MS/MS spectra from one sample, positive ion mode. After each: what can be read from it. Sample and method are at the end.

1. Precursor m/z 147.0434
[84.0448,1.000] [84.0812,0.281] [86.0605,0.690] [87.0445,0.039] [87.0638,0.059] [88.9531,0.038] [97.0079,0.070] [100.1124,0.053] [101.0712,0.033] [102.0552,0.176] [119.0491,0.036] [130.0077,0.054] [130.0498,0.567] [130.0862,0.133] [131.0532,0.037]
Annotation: Small ions: 86.0605 C4H8NO+, 84.0812 C5H10N+, 84.0448 C4H6NO+. Retention 0.4 min.

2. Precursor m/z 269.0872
[60.0101,0.032] [69.0560,0.034] [80.9484,0.230] [82.9454,0.065] [94.1136,0.034] [98.0508,0.031] [137.0457,1.000] [C5H5N4O+] [138.0493,0.030] [139.0502,0.302] [144.8839,0.034] [164.9298,0.050] [194.9652,0.039] [195.2099,0.036] [200.0706,0.039]
Annotation: Best ion formula, uncertain: C10H13N4O5+. This ion alone may not settle the call. Retention 0.4 min.

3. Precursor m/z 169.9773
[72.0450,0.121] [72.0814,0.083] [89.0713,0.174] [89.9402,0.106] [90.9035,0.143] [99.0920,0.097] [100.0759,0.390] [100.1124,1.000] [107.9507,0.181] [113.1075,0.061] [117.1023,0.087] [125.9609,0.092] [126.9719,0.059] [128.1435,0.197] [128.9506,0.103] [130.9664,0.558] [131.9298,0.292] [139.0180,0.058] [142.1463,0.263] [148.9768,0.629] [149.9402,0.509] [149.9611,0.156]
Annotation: Reads as iron adduct ion (FeC4H6N2O2+). Retention 0.6 min.

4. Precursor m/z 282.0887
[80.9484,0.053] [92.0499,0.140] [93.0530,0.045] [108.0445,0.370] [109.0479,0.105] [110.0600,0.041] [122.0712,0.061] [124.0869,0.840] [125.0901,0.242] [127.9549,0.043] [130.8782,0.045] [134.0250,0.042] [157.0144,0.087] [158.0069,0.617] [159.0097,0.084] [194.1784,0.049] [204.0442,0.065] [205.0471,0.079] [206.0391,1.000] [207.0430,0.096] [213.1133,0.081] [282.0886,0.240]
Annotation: Small ions: 124.0869 C6H10N3+, 122.0712 C6H8N3+, 108.0445 C6H6NO+, 92.0499 C6H6N+. Retention 2.4 min.

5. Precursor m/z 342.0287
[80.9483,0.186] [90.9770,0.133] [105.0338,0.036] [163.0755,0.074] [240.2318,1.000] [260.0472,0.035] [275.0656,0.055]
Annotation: Ion formula C15H14Cl2NO4+; adduct and structure open. A better scan would help confirm this. Much of the strong signal is not assigned to this ion. Retention 4.2 min.

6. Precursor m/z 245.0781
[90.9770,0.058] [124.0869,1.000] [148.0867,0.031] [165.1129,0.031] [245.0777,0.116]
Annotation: Ion formula C12H14NaO4+; adduct and structure open. This ion alone may not settle the call. Retention 4.4 min.

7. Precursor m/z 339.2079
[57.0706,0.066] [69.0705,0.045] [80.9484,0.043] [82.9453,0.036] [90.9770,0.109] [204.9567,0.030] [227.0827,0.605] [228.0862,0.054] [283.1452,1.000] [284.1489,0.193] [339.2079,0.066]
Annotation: Mass differences fit C4H8 to 283.1452. Tentative formulas, best first: C19H32O3P+ (score 0.24, explains 42%). Retention 5.7 min.

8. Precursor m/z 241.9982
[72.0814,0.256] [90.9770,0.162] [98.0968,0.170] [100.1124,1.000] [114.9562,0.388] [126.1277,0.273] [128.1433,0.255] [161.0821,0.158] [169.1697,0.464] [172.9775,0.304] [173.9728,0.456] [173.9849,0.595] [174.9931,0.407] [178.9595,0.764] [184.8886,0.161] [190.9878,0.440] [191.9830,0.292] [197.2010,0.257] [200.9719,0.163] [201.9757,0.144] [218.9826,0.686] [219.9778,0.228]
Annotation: Not annotated. Retention 8.2 min.

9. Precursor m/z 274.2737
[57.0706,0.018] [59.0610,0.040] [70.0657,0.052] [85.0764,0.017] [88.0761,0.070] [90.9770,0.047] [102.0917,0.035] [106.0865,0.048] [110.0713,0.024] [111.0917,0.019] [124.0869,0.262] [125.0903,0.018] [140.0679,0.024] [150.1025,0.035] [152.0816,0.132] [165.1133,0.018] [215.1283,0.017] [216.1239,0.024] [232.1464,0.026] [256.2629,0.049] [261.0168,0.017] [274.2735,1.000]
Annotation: Ion formula C16H36NO2+; adduct and structure open. Retention 8.3 min.

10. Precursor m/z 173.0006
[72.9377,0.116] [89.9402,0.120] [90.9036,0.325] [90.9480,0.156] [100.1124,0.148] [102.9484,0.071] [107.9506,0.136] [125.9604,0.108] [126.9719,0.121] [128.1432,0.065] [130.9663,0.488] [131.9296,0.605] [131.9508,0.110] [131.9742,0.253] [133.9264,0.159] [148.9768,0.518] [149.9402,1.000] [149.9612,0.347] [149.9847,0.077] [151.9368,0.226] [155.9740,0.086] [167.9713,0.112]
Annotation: Likely inorganic or metal-containing ion. Retention 8.6 min.

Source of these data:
Species: Homo sapiens
MS platform: Q Exactive
Study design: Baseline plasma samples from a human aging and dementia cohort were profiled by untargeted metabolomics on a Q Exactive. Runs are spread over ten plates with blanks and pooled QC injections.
This injection: material: blood plasma
Project: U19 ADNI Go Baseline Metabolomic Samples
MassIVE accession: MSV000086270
